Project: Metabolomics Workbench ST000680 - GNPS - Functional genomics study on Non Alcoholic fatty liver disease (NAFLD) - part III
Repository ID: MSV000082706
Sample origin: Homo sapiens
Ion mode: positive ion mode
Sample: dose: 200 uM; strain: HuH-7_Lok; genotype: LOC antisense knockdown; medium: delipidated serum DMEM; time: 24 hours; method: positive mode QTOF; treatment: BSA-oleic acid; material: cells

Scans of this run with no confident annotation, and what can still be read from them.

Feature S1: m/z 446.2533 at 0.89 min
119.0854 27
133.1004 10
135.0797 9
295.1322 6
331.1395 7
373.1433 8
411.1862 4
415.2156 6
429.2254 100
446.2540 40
Losses from the precursor: NH3 to 429.2254. By mass alone: 133.1004 C10H13+, 119.0854 C9H11+.

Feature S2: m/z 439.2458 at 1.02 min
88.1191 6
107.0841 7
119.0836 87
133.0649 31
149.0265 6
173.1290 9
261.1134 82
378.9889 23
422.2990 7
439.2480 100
Candidate ion formulas, none certain: C25H36NaO5+ 0.32.

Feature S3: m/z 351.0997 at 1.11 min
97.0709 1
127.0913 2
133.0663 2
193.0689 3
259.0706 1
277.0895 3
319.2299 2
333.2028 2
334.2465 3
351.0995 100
The ion is C19H20KO4+. Another ion of the same compound would help confirm this.

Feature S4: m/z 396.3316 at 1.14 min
89.0611 8
133.0857 11 C6H13O3+
177.1116 4
229.2126 2
239.1493 27 C10H23O6+
379.3045 100 C20H43O6+ (loss of NH3)
396.3315 71 precursor
Tentatively 2-[2-[2-[2-(2-decoxyethoxy)ethoxy]ethoxy]ethoxy]ethanol, CCCCCCCCCCOCCOCCOCCOCCOCCO or a related isomer (C20H42O6, [M+NH4]+).
Structure candidates for C20H42O6 [M+NH4]+, most likely first: 2-[2-[2-[2-(2-decoxyethoxy)ethoxy]ethoxy]ethoxy]ethanol, CCCCCCCCCCOCCOCCOCCOCCOCCO (0.35); CC(C)CCCCCCCOCCOCCOCCOCCOCCO (0.11); CCCCCCC(C)CCOCCOCCOCCOCCOCCO (0.05); CCCCC(C)CCCCOCCOCCOCCOCCOCCO (0.05); CCCCCCCC(C)COCCOCCOCCOCCOCCO (0.05); other (0.39)

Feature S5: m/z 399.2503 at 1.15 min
57.0724 2
101.0964 3 C6H13O+
119.0857 2 C9H11+
199.0730 19 C6H16O5P+
264.1315 1
265.1394 2
299.1634 30 C12H28O6P+
317.1170 4
338.9670 2
399.2521 100 precursor
Likely Tri(butoxyethyl)phosphate, CCCCOCCOP(=O)(OCCOCCCC)OCCOCCCC (C18H39O7P, [M+H]+). Likely class: Organic phosphoric acids and derivatives. A better scan would help confirm this.
Structure candidates for C18H39O7P [M+H]+, most likely first: Tri(butoxyethyl)phosphate, CCCCOCCOP(=O)(OCCOCCCC)OCCOCCCC (0.77); other (0.23)

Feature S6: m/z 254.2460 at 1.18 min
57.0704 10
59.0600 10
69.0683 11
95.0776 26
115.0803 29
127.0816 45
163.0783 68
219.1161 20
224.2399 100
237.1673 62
Not annotated.

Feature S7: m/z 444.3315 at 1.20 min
121.0656 6 C8H9O+
133.0851 7
165.0919 5 C10H13O2+
209.1180 4 C12H17O3+
233.1896 5 C16H25O+
277.2194 5
315.1807 47 C16H27O6+
399.2491 4
427.3055 74 C24H43O6+ (loss of NH3)
444.3326 100 precursor
Likely CC(C)(C)CC(C)(C)c1ccc(OCCOCCOCCOCCOCCO)cc1 (C24H42O6, [M+NH4]+). Likely class: Benzene and substituted derivatives.
Structure candidates for C24H42O6 [M+NH4]+, most likely first: CC(C)(C)CC(C)(C)c1ccc(OCCOCCOCCOCCOCCO)cc1 (0.74); CCCCCC(C)(C)c1ccc(OCCOCCOCCOCCOCCO)cc1 (0.05); other (0.21)

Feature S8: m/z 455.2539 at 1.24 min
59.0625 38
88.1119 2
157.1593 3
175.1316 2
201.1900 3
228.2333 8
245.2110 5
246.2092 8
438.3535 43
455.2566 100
By mass alone: 157.1593 C10H21O+, 88.1119 C5H14N+.

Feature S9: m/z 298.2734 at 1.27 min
150.0265 6
151.0285 6
245.2273 5 C18H29+ (loss of 2 H2O + NH3)
250.2481 4
256.9605 5
262.2497 6
263.2340 7
280.2617 100 C18H34NO+ (loss of H2O)
281.2469 12 C18H33O2+ (loss of NH3)
298.2724 61 precursor
Likely formula C18H35NO2 ([M+H]+, ion C18H36NO2+).

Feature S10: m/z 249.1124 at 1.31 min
79.0518 4
99.0421 2
103.0542 3
105.0690 9 C8H9+
133.0647 100 C9H9O+
133.0956 3
166.1316 11
193.1165 3
203.0499 5
231.1099 4
Best ion formula, uncertain: C14H17O4+. The call may need more than this one scan.

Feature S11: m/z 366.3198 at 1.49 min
88.0754 3
88.1126 100
195.1208 8
279.0966 3
331.2660 4
348.2907 5
349.2943 31 C19H41O5+ (loss of NH3)
Best ion formula, uncertain: C19H44NO5+.

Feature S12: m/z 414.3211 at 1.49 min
89.0567 4
121.0648 12 C8H9O+
133.0845 5
165.0905 11 C10H13O2+
209.1180 4
271.1553 71 C14H23O5+
291.2350 6
397.1992 7
397.2945 100 C23H41O5+ (loss of NH3)
414.3213 72 precursor
Likely formula C23H40O5 ([M+NH4]+, ion C23H44NO5+).
Structure candidates for C23H40O5 [M+NH4]+, most likely first: CCCCCCC(C)(C)c1ccc(OCCOCCOCCOCCO)cc1 (0.30); other (0.70)

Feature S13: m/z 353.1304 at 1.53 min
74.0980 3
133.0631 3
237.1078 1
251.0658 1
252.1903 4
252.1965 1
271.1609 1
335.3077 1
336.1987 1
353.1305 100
Best ion formula, uncertain: C23H22KO+. Another ion of the same compound would help confirm this.

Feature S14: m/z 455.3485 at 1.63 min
59.0627 9
88.1118 9 C5H14N+
313.2705 10
314.2794 45
350.3037 100 C22H40NO2+
397.2890 3
420.3395 3
437.2704 5
437.2906 13
438.3641 3
Best ion formula, uncertain: C25H47N2O5+. Another ion of the same compound would help confirm this.

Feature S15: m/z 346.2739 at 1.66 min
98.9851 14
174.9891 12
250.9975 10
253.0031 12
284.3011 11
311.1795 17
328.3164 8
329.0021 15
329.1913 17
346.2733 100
Best ion formula, uncertain: C22H36NO2+. A better scan would help confirm this.
